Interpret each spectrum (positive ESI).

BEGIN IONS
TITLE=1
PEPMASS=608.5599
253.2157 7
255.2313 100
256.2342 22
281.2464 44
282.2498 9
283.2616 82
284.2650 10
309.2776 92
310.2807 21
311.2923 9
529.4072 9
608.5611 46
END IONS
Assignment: Tentative composition C38H74NO4+. Estimated probability 0.76. tR 11.5 min.
Peak assignments: 253.2157 = C16H29O2+; 255.2313 = C16H31O2+; 281.2464 = C18H33O2+; 283.2616 = C18H35O2+; 309.2776 = C20H37O2+; 311.2923 = C20H39O2+; 608.5611 = C38H74NO4+ precursor
Structure candidates for C38H74NO4 [M]+, most likely first: CCCCCCCCC=CCCCCCCCC(=O)OCC[N+](C)(C)CCOC(=O)CCCCCCCCCCCCC (in silico): 0.20; other: 0.80

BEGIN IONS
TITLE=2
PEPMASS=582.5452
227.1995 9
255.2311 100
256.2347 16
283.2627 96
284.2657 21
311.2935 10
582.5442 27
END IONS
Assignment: Tentative composition C36H72NO4+. Class: Fatty Acyls. Estimated probability 0.82. tR 11.5 min.
Peak assignments: 227.1995 = C14H27O2+; 255.2311 = C16H31O2+; 283.2627 = C18H35O2+; 311.2935 = C20H39O2+; 582.5442 = C36H72NO4+ precursor

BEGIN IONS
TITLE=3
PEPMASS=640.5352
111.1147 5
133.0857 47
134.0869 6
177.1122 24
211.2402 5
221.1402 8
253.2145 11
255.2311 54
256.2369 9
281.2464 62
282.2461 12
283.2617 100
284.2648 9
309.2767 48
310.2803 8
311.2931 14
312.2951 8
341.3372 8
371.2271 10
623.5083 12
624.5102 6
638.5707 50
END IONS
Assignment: Tentatively CCCCCCCCCCCCCCCCCCOCCOCCOCCOCCOCCOCCOCCOCCO or a related isomer (C34H70O9, [M+NH4]+). Estimated probability 0.51. tR 11.6 min.
Peak assignments: 211.2402 = C15H31+; 253.2145 = C16H29O2+; 255.2311 = C16H31O2+; 281.2464 = C18H33O2+; 283.2617 = C18H35O2+; 309.2767 = C20H37O2+; 311.2931 = C20H39O2+; 341.3372 = C22H45O2+; 371.2271 = C16H35O9+; 623.5083 = C34H71O9+ (NH3 lost)
Structure candidates for C34H70O9 [M+NH4]+, most likely first: CCCCCCCCCCCCCCCCCCOCCOCCOCCOCCOCCOCCOCCOCCO: 0.38; other: 0.62

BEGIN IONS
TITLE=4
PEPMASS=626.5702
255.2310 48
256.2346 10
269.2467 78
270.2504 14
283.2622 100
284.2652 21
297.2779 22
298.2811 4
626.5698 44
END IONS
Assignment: Tentative composition C38H76NO5+. This ion alone may not settle the call. Estimated probability 0.68. tR 11.6 min.
Peak assignments: 255.2310 = C16H31O2+; 269.2467 = C17H33O2+; 283.2622 = C18H35O2+; 297.2779 = C19H37O2+; 626.5698 = C38H76NO5+ precursor

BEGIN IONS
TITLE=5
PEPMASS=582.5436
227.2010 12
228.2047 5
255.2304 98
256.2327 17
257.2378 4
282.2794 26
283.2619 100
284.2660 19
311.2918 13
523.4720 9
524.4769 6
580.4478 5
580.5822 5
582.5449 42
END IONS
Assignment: Tentative composition C36H72NO4+. Estimated probability 0.82. tR 11.6 min.
Peak assignments: 227.2010 = C14H27O2+; 255.2304 = C16H31O2+; 282.2794 = C18H36NO+; 283.2619 = C18H35O2+; 311.2918 = C20H39O2+; 523.4720 = C33H63O4+ (C3H9N lost); 582.5449 = C36H72NO4+ precursor

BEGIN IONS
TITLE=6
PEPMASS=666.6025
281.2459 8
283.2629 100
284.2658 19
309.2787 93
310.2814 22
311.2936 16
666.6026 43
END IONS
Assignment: Ion C41H80NO5+, likely [M]+ of C41H80NO5; structure open. Estimated probability 0.88. tR 11.7 min.
Peak assignments: 281.2459 = C18H33O2+; 283.2629 = C18H35O2+; 309.2787 = C20H37O2+; 311.2936 = C20H39O2+; 666.6026 = C41H80NO5+ precursor
Structure candidates for C41H80NO5 [M]+, most likely first: CCCCCCCCC=CCCCCCCCC(=O)OCC[N+](C)(CCO)CCOC(=O)CCCCCCCCCCCCCCC (in silico): 0.20; other: 0.80

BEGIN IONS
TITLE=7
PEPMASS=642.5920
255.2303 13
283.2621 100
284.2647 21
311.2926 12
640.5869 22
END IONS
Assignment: Tentative composition C39H78NO5+. tR 11.9 min.

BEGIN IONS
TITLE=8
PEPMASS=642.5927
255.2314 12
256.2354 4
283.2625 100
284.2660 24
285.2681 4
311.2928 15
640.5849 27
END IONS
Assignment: Tentative composition C39H78NO5+. tR 11.9 min.

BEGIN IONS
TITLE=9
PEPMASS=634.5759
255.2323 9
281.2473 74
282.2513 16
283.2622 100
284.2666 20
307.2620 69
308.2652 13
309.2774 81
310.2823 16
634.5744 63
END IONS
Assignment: Tentative composition C40H76NO4+. Estimated probability 0.80. tR 11.6 min.
Peak assignments: 255.2323 = C16H31O2+; 281.2473 = C18H33O2+; 283.2622 = C18H35O2+; 307.2620 = C20H35O2+; 309.2774 = C20H37O2+; 634.5744 = C40H76NO4+ precursor

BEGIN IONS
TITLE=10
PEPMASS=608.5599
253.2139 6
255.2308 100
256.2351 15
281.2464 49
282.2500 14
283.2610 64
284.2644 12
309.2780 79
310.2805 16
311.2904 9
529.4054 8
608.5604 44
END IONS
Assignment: Tentative composition C38H74NO4+. Estimated probability 0.76. tR 11.5 min.
Peak assignments: 253.2139 = C16H29O2+; 255.2308 = C16H31O2+; 281.2464 = C18H33O2+; 283.2610 = C18H35O2+; 309.2780 = C20H37O2+; 608.5604 = C38H74NO4+ precursor
Structure candidates for C38H74NO4 [M]+, most likely first: CCCCCCCCC=CCCCCCCCC(=O)OCC[N+](C)(C)CCOC(=O)CCCCCCCCCCCCC (in silico): 0.20; other: 0.80

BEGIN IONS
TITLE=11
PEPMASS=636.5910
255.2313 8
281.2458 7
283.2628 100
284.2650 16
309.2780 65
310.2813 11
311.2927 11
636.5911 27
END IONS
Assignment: Ion C40H78NO4+, likely [M]+ of C40H78NO4; structure open. Estimated probability 0.87. tR 11.9 min.
Peak assignments: 255.2313 = C16H31O2+; 281.2458 = C18H33O2+; 283.2628 = C18H35O2+; 309.2780 = C20H37O2+; 311.2927 = C20H39O2+; 636.5911 = C40H78NO4+ precursor
Structure candidates for C40H78NO4 [M]+, most likely first: CCCCCCCCC=CCCCCCCCC(=O)OCC[N+](C)(C)CCOC(=O)CCCCCCCCCCCCCCC (in silico): 0.21; other: 0.79

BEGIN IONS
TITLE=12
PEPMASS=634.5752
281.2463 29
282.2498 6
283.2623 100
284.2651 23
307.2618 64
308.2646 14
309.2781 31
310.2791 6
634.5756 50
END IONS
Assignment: Ion C40H76NO4+, likely [M]+ of C40H76NO4; structure open. Estimated probability 0.80. tR 11.6 min.
Peak assignments: 281.2463 = C18H33O2+; 283.2623 = C18H35O2+; 307.2618 = C20H35O2+; 309.2781 = C20H37O2+; 634.5756 = C40H76NO4+ precursor
Structure candidates for C40H76NO4 [M]+, most likely first: CCCCCC=CCC=CCCCCCCCC(=O)OCC[N+](C)(C)CCOC(=O)CCCCCCCCCCCCCCC (in silico): 0.20; other: 0.80

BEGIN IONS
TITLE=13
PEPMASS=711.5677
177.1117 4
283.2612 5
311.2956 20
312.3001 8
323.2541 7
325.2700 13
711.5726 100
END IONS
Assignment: Formula candidates: C42H80O6P+, score 0.41. tR 11.5 min.

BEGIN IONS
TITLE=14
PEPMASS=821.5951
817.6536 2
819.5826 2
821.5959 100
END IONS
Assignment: Tentative composition C42H86NaO13+. This ion alone may not settle the call. tR 11.5 min.

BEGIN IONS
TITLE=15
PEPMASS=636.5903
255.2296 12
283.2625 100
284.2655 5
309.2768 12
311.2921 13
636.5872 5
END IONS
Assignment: Ion C40H78NO4+, likely [M]+ of C40H78NO4; structure open. Estimated probability 0.84. tR 11.8 min.
Peak assignments: 255.2296 = C16H31O2+; 283.2625 = C18H35O2+; 309.2768 = C20H37O2+; 311.2921 = C20H39O2+; 636.5872 = C40H78NO4+ precursor
Structure candidates for C40H78NO4 [M]+, most likely first: CCCCCCCCC=CCCCCCCCC(=O)OCC[N+](C)(C)CCOC(=O)CCCCCCCCCCCCCCC (in silico): 0.21; other: 0.79

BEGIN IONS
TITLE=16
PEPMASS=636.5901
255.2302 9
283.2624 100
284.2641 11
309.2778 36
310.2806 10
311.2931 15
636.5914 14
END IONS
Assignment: Ion C40H78NO4+, likely [M]+ of C40H78NO4; structure open. Estimated probability 0.86. tR 11.9 min.
Peak assignments: 255.2302 = C16H31O2+; 283.2624 = C18H35O2+; 309.2778 = C20H37O2+; 311.2931 = C20H39O2+; 636.5914 = C40H78NO4+ precursor
Structure candidates for C40H78NO4 [M]+, most likely first: CCCCCCCCC=CCCCCCCCC(=O)OCC[N+](C)(C)CCOC(=O)CCCCCCCCCCCCCCC (in silico): 0.21; other: 0.79

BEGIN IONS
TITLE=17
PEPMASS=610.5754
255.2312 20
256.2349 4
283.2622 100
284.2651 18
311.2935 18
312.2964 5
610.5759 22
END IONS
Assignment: Tentative composition C38H76NO4+. Estimated probability 0.82. tR 11.8 min.
Peak assignments: 255.2312 = C16H31O2+; 283.2622 = C18H35O2+; 311.2935 = C20H39O2+; 610.5759 = C38H76NO4+ precursor
Structure candidates for C38H76NO4 [M]+, most likely first: bis(2-hexadecanoyloxyethyl)-dimethylazanium, CCCCCCCCCCCCCCCC(=O)OCC[N+](C)(C)CCOC(=O)CCCCCCCCCCCCCCC: 0.36; other: 0.64

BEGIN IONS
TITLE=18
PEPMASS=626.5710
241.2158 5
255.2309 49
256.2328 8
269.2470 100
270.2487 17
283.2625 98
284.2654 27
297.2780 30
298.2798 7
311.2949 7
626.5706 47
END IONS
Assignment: Tentative composition C38H76NO5+. This ion alone may not settle the call. Estimated probability 0.62. tR 11.6 min.
Peak assignments: 241.2158 = C15H29O2+; 255.2309 = C16H31O2+; 269.2470 = C17H33O2+; 283.2625 = C18H35O2+; 297.2780 = C19H37O2+; 311.2949 = C20H39O2+; 626.5706 = C38H76NO5+ precursor

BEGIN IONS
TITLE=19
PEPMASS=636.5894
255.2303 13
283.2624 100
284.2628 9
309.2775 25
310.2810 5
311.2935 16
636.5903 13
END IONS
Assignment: Ion C40H78NO4+, likely [M]+ of C40H78NO4; structure open. Estimated probability 0.86. tR 11.8 min.
Peak assignments: 255.2303 = C16H31O2+; 283.2624 = C18H35O2+; 309.2775 = C20H37O2+; 311.2935 = C20H39O2+; 636.5903 = C40H78NO4+ precursor
Structure candidates for C40H78NO4 [M]+, most likely first: CCCCCCCCC=CCCCCCCCC(=O)OCC[N+](C)(C)CCOC(=O)CCCCCCCCCCCCCCC (in silico): 0.21; other: 0.79

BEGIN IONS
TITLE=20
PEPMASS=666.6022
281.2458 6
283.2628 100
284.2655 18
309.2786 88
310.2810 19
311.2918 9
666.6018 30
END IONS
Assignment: Ion C41H80NO5+, likely [M]+ of C41H80NO5; structure open. Estimated probability 0.88. tR 11.7 min.
Peak assignments: 281.2458 = C18H33O2+; 283.2628 = C18H35O2+; 309.2786 = C20H37O2+; 311.2918 = C20H39O2+; 666.6018 = C41H80NO5+ precursor
Structure candidates for C41H80NO5 [M]+, most likely first: CCCCCCCCC=CCCCCCCCC(=O)OCC[N+](C)(CCO)CCOC(=O)CCCCCCCCCCCCCCC (in silico): 0.20; other: 0.80

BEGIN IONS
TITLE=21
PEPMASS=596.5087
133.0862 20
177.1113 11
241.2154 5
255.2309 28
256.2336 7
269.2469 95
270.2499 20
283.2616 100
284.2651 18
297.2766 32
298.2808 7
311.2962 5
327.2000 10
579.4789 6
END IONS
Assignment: Tentatively CCCCCCCCCCCCCCCCCCOCCOCCOCCOCCOCCOCCOCCO or a related isomer (C32H66O8, [M+NH4]+). Estimated probability 0.50. tR 11.6 min.
Peak assignments: 241.2154 = C15H29O2+; 255.2309 = C16H31O2+; 269.2469 = C17H33O2+; 283.2616 = C18H35O2+; 297.2766 = C19H37O2+; 311.2962 = C20H39O2+; 327.2000 = C14H31O8+; 579.4789 = C32H67O8+ (NH3 lost)
Structure candidates for C32H66O8 [M+NH4]+, most likely first: CCCCCCCCCCCCCCCCCCOCCOCCOCCOCCOCCOCCOCCO: 0.36; other: 0.64

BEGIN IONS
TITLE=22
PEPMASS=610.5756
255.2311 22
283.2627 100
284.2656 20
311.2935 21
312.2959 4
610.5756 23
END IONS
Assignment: Tentative composition C38H76NO4+. Estimated probability 0.82. tR 11.8 min.
Peak assignments: 255.2311 = C16H31O2+; 283.2627 = C18H35O2+; 311.2935 = C20H39O2+; 610.5756 = C38H76NO4+ precursor
Structure candidates for C38H76NO4 [M]+, most likely first: bis(2-hexadecanoyloxyethyl)-dimethylazanium, CCCCCCCCCCCCCCCC(=O)OCC[N+](C)(C)CCOC(=O)CCCCCCCCCCCCCCC: 0.36; other: 0.64

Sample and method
Source given for the study: Homo sapiens
Mass spectrometer: maXis
Preparation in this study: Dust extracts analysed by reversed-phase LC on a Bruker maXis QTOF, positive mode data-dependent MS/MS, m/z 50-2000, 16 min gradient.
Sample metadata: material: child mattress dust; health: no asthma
Dataset: Mattress Dust
Repository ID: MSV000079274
